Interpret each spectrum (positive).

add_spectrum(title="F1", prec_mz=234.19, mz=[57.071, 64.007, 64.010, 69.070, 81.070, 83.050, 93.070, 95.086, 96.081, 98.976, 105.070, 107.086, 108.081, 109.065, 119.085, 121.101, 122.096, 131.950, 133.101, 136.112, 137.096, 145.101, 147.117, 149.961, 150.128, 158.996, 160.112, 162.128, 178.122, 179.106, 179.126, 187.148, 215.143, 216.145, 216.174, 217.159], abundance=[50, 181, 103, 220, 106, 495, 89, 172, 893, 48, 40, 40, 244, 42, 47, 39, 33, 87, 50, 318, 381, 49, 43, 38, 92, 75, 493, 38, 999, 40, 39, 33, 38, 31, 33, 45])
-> No confident formula. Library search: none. Observed at 1.7 min.

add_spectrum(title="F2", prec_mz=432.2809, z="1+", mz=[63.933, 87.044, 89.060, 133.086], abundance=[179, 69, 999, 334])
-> Low-mass fragments fit 89.060 C4H9O2+, 87.044 C4H7O2+. No confident formula. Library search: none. Observed at 1.7 min.

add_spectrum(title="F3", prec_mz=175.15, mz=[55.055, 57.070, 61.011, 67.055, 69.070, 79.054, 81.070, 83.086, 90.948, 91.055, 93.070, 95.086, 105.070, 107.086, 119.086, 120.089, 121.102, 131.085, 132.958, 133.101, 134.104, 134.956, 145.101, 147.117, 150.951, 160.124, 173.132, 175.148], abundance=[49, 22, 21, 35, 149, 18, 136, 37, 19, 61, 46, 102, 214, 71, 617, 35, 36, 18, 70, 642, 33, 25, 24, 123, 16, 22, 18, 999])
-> Low-mass fragments fit 147.117 C11H15+, 119.086 C9H11+, 107.086 C8H11+, 105.070 C8H9+, 95.086 C7H11+, 93.070 C7H9+, 91.055 C7H7+, 83.086 C6H11+, 81.070 C6H9+, 69.070 C5H9+, 67.055 C5H7+. No confident formula. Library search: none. Observed at 1.7 min.

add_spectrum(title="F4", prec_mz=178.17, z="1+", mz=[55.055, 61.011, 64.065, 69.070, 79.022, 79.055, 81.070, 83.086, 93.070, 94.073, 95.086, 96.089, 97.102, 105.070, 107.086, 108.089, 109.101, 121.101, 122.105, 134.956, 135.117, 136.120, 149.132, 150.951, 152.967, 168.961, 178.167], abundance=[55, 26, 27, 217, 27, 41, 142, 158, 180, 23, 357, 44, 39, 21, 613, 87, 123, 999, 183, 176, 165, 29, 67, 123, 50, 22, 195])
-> Low-mass fragments fit 149.132 C11H17+, 109.101 C8H13+, 107.086 C8H11+. No confident formula. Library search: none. Observed at 1.6 min.

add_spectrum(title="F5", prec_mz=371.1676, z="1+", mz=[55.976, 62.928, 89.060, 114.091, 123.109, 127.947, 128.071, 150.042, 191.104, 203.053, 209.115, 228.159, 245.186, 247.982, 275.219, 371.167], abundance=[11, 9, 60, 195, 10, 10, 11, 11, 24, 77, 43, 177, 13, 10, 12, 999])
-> Low-mass fragments fit 128.071 C6H10NO2+, 114.091 C6H12NO+, 89.060 C4H9O2+. No confident formula. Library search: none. Observed at 1.7 min.

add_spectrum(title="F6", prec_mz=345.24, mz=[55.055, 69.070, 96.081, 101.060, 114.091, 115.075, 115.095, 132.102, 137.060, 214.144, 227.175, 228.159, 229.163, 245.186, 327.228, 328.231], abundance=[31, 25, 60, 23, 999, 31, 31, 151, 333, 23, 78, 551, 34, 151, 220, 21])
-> Low-mass fragments fit 132.102 C6H14NO2+, 114.091 C6H12NO+, 96.081 C6H10N+. No confident formula. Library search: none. Observed at 1.7 min.

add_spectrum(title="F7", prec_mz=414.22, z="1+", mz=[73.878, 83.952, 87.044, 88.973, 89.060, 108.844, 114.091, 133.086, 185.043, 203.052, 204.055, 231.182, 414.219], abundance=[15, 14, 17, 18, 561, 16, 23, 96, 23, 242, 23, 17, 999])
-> Low-mass fragments fit 89.060 C4H9O2+. No confident formula. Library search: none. Observed at 1.7 min.

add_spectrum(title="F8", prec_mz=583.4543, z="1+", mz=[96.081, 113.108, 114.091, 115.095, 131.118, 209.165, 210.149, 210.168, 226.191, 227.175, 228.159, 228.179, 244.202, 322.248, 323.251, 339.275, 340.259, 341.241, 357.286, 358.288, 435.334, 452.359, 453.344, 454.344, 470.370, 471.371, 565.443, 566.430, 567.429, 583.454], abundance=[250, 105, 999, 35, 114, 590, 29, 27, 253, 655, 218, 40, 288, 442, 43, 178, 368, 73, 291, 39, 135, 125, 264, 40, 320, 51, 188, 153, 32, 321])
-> Low-mass fragments fit 131.118 C6H15N2O+, 114.091 C6H12NO+, 113.108 C6H13N2+, 96.081 C6H10N+. No confident formula. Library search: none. Observed at 1.6 min.

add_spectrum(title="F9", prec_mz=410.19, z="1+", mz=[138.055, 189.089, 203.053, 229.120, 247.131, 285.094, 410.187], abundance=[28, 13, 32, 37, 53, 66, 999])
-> No confident formula. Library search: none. Observed at 1.7 min.

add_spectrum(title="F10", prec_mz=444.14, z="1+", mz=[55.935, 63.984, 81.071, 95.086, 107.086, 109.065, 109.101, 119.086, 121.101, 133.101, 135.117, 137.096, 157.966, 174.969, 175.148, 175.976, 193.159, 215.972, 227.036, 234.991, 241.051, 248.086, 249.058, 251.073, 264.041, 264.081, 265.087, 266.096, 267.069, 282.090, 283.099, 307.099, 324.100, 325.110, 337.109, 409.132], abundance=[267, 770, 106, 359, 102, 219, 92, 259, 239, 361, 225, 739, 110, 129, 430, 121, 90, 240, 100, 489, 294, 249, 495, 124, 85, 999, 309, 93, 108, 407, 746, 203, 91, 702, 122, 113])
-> Probably not a sample metabolite as such: iron adduct ion, FeC14H32N2O10+. Confidence 0.55. Observed at 1.7 min.

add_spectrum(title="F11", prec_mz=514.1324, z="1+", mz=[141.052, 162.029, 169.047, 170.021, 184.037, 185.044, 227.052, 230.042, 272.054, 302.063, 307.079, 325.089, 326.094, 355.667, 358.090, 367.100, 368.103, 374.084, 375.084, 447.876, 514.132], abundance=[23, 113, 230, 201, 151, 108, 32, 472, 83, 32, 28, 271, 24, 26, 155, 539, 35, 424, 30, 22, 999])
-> No confident formula. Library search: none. Observed at 1.7 min.

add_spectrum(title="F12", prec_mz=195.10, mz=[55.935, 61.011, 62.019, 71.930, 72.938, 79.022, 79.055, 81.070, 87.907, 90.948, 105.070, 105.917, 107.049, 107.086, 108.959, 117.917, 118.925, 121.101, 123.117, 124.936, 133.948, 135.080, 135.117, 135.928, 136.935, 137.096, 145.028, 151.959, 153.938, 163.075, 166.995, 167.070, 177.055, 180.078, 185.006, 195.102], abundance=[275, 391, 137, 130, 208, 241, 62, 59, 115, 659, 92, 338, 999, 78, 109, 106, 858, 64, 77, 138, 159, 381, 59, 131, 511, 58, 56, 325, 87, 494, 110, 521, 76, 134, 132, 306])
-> Low-mass fragments fit 137.096 C9H13O+, 135.080 C9H11O+, 123.117 C9H15+, 107.086 C8H11+, 107.049 C7H7O+, 105.070 C8H9+, 81.070 C6H9+, 79.055 C6H7+. No confident formula. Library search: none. Observed at 1.6 min.

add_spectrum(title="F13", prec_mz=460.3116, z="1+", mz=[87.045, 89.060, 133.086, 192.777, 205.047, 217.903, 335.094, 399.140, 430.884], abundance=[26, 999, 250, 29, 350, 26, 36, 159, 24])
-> Low-mass fragments fit 89.060 C4H9O2+. No confident formula. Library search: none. Observed at 1.7 min.

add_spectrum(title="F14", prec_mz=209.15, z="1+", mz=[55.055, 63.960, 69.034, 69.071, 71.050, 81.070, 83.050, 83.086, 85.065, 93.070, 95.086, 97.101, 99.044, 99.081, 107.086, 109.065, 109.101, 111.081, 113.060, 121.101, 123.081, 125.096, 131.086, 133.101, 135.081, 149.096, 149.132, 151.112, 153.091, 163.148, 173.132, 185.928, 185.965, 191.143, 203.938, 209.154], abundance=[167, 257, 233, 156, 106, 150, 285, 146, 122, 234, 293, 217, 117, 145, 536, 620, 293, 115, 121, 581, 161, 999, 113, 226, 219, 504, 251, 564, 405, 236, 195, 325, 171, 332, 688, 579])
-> Low-mass fragments fit 99.081 C6H11O+, 97.101 C7H13+, 85.065 C5H9O+, 83.086 C6H11+, 71.050 C4H7O+. No confident formula. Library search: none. Observed at 1.7 min.

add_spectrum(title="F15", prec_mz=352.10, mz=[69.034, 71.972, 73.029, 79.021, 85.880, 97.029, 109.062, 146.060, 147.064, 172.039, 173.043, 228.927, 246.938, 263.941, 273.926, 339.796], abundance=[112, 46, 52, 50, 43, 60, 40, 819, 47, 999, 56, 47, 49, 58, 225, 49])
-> Low-mass fragments fit 146.060 C9H8NO+, 97.029 C5H5O2+, 73.029 C3H5O2+, 69.034 C4H5O+. No confident formula. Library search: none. Observed at 1.6 min.

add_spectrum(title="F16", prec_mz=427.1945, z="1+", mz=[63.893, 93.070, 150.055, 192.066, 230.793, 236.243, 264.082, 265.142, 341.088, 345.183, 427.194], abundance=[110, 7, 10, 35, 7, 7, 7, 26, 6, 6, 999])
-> Low-mass fragments fit 93.070 C7H9+. No confident formula. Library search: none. Observed at 1.7 min.

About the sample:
Organism: Euphorbiaceae
Instrument: Q-Exactive Plus
Study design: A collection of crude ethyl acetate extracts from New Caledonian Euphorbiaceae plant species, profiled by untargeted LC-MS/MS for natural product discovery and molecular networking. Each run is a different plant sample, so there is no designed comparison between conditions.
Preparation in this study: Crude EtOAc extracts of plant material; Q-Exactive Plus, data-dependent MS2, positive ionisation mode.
Material: plant crude extract
Extract: ethyl acetate
Setting: New Caledonia
Method: Q-Exactive Plus, ddMS2, positive mode
Title: New Caledonian Euphorbiaceae part1
MassIVE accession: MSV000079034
